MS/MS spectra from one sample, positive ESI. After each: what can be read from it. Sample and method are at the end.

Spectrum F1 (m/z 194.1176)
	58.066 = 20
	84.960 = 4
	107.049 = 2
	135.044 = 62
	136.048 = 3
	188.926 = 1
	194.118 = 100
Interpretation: Tentatively (4-carboxyphenyl)methyl-trimethylazanium, C[N+](C)(C)Cc1ccc(C(=O)O)cc1 (C11H16NO2, [M]+). Confidence 0.57. Elutes at 0.0 min.
Peaks:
- m/z 194.118 C11H16NO2+ precursor
- m/z 135.044 C8H7O2+ (loss of C3H9N)
- m/z 58.066 C3H8N+
Possible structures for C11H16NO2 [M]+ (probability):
- (4-carboxyphenyl)methyl-trimethylazanium, C[N+](C)(C)Cc1ccc(C(=O)O)cc1, p=57%
- (3-carboxyphenyl)methyl-trimethylazanium, C[N+](C)(C)Cc1cccc(C(=O)O)c1, p=6%
- other, p=37%

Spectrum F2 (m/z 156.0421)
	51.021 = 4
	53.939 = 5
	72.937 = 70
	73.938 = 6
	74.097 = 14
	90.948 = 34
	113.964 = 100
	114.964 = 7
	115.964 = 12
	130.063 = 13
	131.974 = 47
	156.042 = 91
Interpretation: Likely inorganic or metal-containing ion. This scan alone may not settle the call. Confidence 0.78. Elutes at 0.1 min.

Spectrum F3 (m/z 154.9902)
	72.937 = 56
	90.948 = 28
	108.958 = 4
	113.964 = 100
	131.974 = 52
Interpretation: Likely inorganic or metal-containing ion. Confidence 0.80. Elutes at 0.1 min.

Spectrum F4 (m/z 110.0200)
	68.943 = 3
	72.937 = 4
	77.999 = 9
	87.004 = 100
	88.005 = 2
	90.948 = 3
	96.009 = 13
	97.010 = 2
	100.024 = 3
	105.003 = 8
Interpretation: Probably not a sample metabolite as such: magnesium adduct ion, MgC2H4N3O+. Confidence 0.92. Elutes at 0.1 min.

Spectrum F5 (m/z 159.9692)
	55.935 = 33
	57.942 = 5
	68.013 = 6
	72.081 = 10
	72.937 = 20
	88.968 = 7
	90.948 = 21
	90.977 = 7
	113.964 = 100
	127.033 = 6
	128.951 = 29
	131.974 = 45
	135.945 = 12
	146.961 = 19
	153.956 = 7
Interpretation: Likely inorganic or metal-containing ion. Confidence 0.80. Elutes at 0.2 min.

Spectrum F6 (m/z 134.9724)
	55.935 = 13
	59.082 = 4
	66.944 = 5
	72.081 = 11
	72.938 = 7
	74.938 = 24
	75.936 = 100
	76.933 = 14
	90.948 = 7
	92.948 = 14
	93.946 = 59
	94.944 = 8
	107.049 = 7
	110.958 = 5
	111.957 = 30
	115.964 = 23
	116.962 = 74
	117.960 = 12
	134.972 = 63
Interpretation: Likely inorganic or metal-containing ion. Confidence 0.80. Elutes at 0.3 min.

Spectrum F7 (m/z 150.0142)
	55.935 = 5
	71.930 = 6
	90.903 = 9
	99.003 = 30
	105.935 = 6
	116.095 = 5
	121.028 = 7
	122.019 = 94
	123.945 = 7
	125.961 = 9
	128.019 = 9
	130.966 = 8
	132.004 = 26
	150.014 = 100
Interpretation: Likely inorganic or metal-containing ion. This scan alone may not settle the call. Confidence 0.78. Elutes at 0.3 min.

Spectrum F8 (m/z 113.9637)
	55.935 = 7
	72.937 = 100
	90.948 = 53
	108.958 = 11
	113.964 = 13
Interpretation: Probably not a sample metabolite as such: iron adduct ion, FeC2H4NO+. Confidence 0.97. Elutes at 0.3 min.

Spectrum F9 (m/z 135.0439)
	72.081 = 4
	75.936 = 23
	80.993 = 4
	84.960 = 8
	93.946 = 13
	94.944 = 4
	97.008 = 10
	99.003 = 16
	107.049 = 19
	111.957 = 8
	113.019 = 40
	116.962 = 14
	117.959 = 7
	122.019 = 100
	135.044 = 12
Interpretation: Tentative composition C8H7O2+. May be an in-source fragment. Much of the strong signal is not assigned to this ion. Elutes at 0.3 min.

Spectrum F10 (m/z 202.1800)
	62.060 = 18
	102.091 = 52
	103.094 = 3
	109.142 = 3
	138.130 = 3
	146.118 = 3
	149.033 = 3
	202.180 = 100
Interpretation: Likely 4-Hydroxy-1-(2-hydroxyethyl)-2,2,6,6-tetramethylpiperidine, CC1(C)CC(O)CC(C)(C)N1CCO (C11H23NO2, [M+H]+). Likely class: Piperidines. Confidence 0.77. Elutes at 0.3 min.
Peaks:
- m/z 202.180 C11H24NO2+ precursor
- m/z 146.118 C7H16NO2+ (loss of C4H8)
- m/z 102.091 C5H12NO+
- m/z 62.060 C2H8NO+
Possible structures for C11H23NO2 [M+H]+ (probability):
- 4-Hydroxy-1-(2-hydroxyethyl)-2,2,6,6-tetramethylpiperidine, CC1(C)CC(O)CC(C)(C)N1CCO, p=77%
- 1-(2-hydroxyethyl)-2,2,5,6-tetramethylpiperidin-4-ol, CC1C(O)CC(C)(C)N(CCO)C1C, p=4%
- 1-(2-hydroxyethyl)-2,2,5,5-tetramethylpiperidin-4-ol, CC1(C)CN(CCO)C(C)(C)CC1O, p=4%
- other, p=15%

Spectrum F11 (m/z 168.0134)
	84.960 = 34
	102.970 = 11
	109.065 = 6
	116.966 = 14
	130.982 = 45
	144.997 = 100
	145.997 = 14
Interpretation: Likely inorganic or metal-containing ion. This scan alone may not settle the call. Confidence 0.78. Elutes at 0.4 min.

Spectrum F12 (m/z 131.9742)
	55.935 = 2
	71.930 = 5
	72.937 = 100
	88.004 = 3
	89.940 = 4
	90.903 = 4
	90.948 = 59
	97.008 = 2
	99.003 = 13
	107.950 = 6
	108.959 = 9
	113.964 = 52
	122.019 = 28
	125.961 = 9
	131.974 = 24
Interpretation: Likely inorganic or metal-containing ion. Confidence 0.80. Elutes at 0.4 min.

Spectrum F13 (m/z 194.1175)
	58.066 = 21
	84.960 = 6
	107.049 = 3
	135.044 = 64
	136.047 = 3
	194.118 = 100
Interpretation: Tentatively (4-carboxyphenyl)methyl-trimethylazanium, C[N+](C)(C)Cc1ccc(C(=O)O)cc1 (C11H16NO2, [M]+). Confidence 0.57. Elutes at 0.6 min.
Peaks:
- m/z 194.118 C11H16NO2+ precursor
- m/z 135.044 C8H7O2+ (loss of C3H9N)
- m/z 107.049 C7H7O+ (loss of C4H9NO)
- m/z 58.066 C3H8N+
Possible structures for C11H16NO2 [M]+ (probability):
- (4-carboxyphenyl)methyl-trimethylazanium, C[N+](C)(C)Cc1ccc(C(=O)O)cc1, p=57%
- (3-carboxyphenyl)methyl-trimethylazanium, C[N+](C)(C)Cc1cccc(C(=O)O)c1, p=6%
- other, p=37%

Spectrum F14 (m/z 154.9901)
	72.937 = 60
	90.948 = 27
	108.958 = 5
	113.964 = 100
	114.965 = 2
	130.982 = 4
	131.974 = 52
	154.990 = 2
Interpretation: Likely inorganic or metal-containing ion. Confidence 0.80. Elutes at 0.6 min.

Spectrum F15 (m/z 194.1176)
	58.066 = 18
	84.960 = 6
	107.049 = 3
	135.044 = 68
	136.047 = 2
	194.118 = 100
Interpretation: Tentatively (4-carboxyphenyl)methyl-trimethylazanium, C[N+](C)(C)Cc1ccc(C(=O)O)cc1 (C11H16NO2, [M]+). Confidence 0.57. Elutes at 1.1 min.
Peaks:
- m/z 194.118 C11H16NO2+ precursor
- m/z 135.044 C8H7O2+ (loss of C3H9N)
- m/z 107.049 C7H7O+ (loss of C4H9NO)
- m/z 58.066 C3H8N+
Possible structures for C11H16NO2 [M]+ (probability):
- (4-carboxyphenyl)methyl-trimethylazanium, C[N+](C)(C)Cc1ccc(C(=O)O)cc1, p=57%
- (3-carboxyphenyl)methyl-trimethylazanium, C[N+](C)(C)Cc1cccc(C(=O)O)c1, p=6%
- other, p=37%

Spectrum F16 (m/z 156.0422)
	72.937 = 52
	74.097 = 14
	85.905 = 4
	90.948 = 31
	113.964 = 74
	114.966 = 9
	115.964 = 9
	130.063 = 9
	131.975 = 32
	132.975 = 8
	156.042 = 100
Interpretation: Tentative composition C8H7NNaO+. Another ion of the same compound would help confirm this. Much of the strong signal is not assigned to this ion. Elutes at 1.1 min.

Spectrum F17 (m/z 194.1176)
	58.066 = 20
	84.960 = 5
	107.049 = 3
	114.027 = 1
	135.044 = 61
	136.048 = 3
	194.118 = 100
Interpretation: Tentatively (4-carboxyphenyl)methyl-trimethylazanium, C[N+](C)(C)Cc1ccc(C(=O)O)cc1 (C11H16NO2, [M]+). Confidence 0.57. Elutes at 1.6 min.
Peaks:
- m/z 194.118 C11H16NO2+ precursor
- m/z 135.044 C8H7O2+ (loss of C3H9N)
- m/z 107.049 C7H7O+ (loss of C4H9NO)
- m/z 58.066 C3H8N+
Possible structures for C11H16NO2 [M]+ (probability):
- (4-carboxyphenyl)methyl-trimethylazanium, C[N+](C)(C)Cc1ccc(C(=O)O)cc1, p=57%
- (3-carboxyphenyl)methyl-trimethylazanium, C[N+](C)(C)Cc1cccc(C(=O)O)c1, p=6%
- other, p=37%

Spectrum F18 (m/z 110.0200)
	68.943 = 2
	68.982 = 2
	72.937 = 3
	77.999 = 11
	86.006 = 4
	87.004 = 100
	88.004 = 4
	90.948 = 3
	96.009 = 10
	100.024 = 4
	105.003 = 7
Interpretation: Probably not a sample metabolite as such: magnesium adduct ion, MgC2H4N3O+. Confidence 0.92. Elutes at 1.6 min.

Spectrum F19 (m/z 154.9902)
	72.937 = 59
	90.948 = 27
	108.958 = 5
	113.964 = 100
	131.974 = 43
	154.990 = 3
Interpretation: Likely inorganic or metal-containing ion. Confidence 0.80. Elutes at 1.7 min.

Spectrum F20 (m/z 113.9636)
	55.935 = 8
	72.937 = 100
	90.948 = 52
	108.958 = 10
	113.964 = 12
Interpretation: Likely inorganic or metal-containing ion. Confidence 0.80. Elutes at 1.7 min.

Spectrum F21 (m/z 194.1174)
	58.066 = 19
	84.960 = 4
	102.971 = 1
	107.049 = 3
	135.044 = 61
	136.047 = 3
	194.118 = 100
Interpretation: Tentatively (4-carboxyphenyl)methyl-trimethylazanium, C[N+](C)(C)Cc1ccc(C(=O)O)cc1 (C11H16NO2, [M]+). Confidence 0.57. Elutes at 2.1 min.
Peaks:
- m/z 194.118 C11H16NO2+ precursor
- m/z 135.044 C8H7O2+ (loss of C3H9N)
- m/z 107.049 C7H7O+ (loss of C4H9NO)
- m/z 58.066 C3H8N+
Possible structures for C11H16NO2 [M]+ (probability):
- (4-carboxyphenyl)methyl-trimethylazanium, C[N+](C)(C)Cc1ccc(C(=O)O)cc1, p=57%
- (3-carboxyphenyl)methyl-trimethylazanium, C[N+](C)(C)Cc1cccc(C(=O)O)c1, p=6%
- other, p=37%

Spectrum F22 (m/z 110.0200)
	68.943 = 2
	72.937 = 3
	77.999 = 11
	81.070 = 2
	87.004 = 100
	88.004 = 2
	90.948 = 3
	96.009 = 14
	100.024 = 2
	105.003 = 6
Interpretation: Probably not a sample metabolite as such: magnesium adduct ion, MgC2H4N3O+. Confidence 0.92. Elutes at 2.1 min.

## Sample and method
Mass spectrometer: Q Exactive
Study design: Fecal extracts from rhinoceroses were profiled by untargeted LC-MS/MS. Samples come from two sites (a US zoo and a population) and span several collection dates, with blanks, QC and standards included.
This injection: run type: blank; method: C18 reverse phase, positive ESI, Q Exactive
Dataset: SD Zoo - Rhino fecal samples 2019
Accession: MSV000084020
